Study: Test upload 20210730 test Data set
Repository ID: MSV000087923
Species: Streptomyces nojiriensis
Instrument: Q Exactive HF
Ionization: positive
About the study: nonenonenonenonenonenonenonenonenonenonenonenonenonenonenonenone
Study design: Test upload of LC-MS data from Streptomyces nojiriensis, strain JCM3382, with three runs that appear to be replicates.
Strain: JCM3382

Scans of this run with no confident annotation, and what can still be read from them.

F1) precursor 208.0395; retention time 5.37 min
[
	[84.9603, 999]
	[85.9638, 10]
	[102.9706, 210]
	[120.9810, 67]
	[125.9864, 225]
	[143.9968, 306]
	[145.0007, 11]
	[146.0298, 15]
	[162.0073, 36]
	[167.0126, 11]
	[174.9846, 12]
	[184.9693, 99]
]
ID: Reads as calcium adduct ion (CaC7H10N3O2+). Confidence 0.80.

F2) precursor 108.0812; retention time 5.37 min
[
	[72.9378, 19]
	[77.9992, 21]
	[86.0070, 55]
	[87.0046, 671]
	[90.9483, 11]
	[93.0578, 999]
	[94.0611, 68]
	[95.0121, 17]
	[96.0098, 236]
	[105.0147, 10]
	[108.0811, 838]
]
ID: Likely N-Methylaniline, CNc1ccccc1 or a close isomer (C7H9N, [M+H]+). Confidence 0.83.
Structure candidates for C7H9N [M+H]+, most likely first: N-Methylaniline, CNc1ccccc1 (23%); something else (77%)
Annotated peaks: 93.0578 = C6H7N+•; 108.0811 = C7H10N+ precursor

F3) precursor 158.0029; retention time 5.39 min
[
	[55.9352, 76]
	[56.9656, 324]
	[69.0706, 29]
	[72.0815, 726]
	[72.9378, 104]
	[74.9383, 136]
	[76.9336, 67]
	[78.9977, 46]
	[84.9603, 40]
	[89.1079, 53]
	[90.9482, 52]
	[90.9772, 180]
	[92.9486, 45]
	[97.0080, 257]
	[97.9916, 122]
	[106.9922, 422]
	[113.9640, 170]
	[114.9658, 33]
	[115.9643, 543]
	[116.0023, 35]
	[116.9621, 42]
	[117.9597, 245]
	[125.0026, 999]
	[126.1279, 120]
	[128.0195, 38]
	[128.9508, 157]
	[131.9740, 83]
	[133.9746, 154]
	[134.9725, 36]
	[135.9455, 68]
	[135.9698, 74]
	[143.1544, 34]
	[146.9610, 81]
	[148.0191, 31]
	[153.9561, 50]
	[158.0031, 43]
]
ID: No formula scored well. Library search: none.

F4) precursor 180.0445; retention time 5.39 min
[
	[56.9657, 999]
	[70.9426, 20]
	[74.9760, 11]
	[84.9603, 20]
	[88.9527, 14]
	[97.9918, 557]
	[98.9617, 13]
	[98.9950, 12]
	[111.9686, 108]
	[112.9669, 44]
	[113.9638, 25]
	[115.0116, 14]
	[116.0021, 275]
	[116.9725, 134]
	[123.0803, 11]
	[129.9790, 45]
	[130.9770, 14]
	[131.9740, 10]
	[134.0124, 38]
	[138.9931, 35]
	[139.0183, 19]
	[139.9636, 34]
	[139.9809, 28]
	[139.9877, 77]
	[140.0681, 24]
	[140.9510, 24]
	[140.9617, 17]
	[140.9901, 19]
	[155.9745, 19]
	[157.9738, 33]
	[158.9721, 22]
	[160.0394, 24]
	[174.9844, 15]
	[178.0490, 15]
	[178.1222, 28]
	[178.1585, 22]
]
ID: Reads as calcium adduct ion (CaC6H10N3O+). Confidence 0.52.

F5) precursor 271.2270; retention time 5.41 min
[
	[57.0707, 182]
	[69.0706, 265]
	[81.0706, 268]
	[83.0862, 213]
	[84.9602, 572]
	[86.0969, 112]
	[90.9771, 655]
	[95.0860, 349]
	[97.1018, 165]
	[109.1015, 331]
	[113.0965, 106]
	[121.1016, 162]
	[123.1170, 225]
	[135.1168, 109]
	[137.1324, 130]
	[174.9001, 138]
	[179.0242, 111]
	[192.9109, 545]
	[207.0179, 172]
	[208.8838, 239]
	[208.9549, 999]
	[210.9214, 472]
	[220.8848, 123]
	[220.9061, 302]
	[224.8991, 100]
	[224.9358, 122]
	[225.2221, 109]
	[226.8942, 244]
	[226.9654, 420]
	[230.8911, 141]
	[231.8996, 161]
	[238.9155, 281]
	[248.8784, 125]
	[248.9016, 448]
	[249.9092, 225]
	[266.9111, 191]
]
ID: Precursor loses CH2O2 to 225.2221. Fragments with one fitting formula: 137.1324 C10H17+, 123.1170 C9H15+, 113.0965 C7H13O+, 109.1015 C8H13+, 97.1018 C7H13+, 95.0860 C7H11+. No formula scored well. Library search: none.

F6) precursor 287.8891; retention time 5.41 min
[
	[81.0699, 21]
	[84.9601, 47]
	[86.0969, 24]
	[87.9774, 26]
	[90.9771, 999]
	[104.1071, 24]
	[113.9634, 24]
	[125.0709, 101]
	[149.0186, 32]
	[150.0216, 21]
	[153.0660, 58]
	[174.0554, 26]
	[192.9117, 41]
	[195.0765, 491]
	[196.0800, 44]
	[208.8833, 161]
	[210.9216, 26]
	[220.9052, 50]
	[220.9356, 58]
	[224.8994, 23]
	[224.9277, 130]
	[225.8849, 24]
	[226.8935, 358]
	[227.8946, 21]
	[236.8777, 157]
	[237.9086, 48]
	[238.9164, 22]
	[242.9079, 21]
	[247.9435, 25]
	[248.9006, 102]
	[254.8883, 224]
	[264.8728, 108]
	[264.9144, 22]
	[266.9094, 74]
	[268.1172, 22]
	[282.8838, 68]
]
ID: Reads as inorganic or metal-containing ion. Confidence 0.80.

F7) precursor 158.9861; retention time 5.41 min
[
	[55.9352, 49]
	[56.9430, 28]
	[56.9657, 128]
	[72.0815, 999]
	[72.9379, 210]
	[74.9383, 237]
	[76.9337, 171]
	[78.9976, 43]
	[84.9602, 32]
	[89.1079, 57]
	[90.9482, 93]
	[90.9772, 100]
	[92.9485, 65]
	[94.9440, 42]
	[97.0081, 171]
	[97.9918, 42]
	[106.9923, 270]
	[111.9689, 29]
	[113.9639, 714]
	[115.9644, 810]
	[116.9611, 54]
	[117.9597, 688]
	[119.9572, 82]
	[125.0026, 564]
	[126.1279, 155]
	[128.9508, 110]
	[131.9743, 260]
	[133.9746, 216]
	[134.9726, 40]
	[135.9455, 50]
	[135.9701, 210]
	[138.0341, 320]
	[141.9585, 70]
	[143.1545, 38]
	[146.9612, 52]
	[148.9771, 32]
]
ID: Precursor loses HCN to 131.9743, CH3NO to 113.9639. No formula scored well. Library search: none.

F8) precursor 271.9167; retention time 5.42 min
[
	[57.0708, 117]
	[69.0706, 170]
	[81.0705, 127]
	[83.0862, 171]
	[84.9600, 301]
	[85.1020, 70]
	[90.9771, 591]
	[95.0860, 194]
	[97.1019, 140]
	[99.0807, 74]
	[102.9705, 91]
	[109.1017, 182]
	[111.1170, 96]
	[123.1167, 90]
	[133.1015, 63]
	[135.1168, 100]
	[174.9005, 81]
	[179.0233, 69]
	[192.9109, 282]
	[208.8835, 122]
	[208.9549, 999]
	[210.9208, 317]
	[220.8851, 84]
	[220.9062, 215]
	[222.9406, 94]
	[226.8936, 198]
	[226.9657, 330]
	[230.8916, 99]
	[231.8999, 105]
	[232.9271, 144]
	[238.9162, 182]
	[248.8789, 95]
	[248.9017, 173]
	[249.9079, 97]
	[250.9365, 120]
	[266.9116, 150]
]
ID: No formula scored well. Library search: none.

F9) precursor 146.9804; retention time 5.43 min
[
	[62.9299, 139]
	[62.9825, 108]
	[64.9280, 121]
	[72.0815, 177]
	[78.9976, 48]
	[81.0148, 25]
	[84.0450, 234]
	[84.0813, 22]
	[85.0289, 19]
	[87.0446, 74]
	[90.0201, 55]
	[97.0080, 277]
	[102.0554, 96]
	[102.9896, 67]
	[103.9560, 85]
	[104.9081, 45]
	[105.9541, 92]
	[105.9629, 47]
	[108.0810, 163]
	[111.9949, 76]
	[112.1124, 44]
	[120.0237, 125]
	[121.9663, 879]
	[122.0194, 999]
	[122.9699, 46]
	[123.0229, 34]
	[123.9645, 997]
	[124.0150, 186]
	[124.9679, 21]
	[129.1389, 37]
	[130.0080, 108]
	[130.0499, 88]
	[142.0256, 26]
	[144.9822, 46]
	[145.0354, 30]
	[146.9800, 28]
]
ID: No formula scored well. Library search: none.

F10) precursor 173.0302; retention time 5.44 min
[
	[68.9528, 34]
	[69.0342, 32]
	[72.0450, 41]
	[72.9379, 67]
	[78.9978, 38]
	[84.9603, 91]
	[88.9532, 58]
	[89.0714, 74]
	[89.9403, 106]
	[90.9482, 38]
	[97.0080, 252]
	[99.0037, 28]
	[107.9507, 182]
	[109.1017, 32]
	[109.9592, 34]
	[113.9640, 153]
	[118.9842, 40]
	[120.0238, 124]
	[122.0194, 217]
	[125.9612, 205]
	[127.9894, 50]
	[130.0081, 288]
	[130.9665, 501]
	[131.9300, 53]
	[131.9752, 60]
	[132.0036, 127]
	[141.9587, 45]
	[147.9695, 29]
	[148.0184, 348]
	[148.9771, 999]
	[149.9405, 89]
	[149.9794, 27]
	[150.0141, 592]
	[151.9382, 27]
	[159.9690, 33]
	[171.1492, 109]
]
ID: No formula scored well. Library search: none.

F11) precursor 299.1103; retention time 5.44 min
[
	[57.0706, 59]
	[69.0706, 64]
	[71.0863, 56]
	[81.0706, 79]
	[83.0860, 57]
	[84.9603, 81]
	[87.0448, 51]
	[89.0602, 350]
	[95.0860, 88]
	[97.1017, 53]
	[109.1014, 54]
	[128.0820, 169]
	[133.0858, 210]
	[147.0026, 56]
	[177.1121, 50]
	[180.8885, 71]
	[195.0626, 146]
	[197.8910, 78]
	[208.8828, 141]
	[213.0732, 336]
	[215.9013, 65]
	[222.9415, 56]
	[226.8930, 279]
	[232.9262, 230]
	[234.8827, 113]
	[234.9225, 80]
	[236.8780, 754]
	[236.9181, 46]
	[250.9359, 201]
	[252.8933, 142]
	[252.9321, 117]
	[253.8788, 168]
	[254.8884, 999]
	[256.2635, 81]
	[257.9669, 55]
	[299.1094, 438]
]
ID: The ion is C12H20NaO7+. Another ion of the same compound would help confirm this. Much of the strong signal is not assigned to this ion.

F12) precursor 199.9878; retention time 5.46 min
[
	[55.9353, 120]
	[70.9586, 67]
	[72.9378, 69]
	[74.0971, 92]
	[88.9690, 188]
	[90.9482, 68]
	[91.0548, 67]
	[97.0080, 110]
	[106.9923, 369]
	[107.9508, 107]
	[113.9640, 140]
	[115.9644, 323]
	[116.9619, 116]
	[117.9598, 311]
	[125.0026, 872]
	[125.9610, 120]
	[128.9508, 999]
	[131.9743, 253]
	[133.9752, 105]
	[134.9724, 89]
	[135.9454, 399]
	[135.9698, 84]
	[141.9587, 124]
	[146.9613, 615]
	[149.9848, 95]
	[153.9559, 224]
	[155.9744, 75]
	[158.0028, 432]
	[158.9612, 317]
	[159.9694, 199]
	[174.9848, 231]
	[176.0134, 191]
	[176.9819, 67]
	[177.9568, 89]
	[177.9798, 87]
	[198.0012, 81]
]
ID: Reads as iron adduct ion (FeC5H8N2O3+). Confidence 0.95.

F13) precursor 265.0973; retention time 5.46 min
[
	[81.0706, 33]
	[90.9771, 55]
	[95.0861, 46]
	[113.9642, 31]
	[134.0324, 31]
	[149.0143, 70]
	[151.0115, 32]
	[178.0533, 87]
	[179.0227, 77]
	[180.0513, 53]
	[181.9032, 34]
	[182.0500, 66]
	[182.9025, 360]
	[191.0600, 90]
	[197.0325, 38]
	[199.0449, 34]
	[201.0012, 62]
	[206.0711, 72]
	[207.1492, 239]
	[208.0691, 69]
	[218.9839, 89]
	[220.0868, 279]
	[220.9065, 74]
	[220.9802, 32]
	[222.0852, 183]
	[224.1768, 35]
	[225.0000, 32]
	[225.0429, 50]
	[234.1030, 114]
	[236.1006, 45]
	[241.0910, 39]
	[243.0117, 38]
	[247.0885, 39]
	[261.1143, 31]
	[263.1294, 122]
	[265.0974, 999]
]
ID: Fragments with one fitting formula: 95.0861 C7H11+. No formula scored well. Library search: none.

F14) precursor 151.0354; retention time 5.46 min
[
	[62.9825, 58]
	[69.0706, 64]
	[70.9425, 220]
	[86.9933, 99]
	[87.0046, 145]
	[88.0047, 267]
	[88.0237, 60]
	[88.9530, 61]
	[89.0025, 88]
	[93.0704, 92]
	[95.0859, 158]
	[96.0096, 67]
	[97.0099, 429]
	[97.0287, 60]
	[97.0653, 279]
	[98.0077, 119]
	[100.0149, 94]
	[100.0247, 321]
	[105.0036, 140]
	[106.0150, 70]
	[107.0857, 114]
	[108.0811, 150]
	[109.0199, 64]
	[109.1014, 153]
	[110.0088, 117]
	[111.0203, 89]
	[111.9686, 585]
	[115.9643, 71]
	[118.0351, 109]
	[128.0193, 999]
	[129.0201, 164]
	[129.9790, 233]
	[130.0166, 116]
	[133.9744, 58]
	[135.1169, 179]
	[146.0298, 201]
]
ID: Fragments with one fitting formula: 97.0287 C5H5O2+. No formula scored well. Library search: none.

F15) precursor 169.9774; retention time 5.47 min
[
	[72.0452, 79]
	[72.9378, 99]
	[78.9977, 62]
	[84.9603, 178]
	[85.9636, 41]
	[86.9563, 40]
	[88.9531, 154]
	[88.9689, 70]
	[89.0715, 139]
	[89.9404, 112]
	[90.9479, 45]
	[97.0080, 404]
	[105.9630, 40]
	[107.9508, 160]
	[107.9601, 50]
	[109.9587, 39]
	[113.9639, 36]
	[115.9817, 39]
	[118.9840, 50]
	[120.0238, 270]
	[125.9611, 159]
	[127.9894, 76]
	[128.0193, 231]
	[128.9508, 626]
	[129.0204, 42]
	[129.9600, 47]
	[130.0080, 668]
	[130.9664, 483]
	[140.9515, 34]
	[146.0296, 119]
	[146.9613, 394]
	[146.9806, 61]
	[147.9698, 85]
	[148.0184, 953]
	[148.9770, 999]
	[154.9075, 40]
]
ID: Reads as iron adduct ion (FeC4H6N2O2+). Confidence 0.97.

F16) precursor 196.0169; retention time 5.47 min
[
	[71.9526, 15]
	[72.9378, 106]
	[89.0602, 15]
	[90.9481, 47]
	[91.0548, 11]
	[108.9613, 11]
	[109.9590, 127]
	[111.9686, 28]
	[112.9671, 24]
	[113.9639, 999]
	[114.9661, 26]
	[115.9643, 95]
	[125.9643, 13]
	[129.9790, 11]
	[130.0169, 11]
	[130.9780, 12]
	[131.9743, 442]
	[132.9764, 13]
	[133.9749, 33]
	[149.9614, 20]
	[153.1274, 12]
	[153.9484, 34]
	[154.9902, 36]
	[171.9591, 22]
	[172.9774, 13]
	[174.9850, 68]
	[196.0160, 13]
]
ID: Reads as inorganic or metal-containing ion. Confidence 0.80.
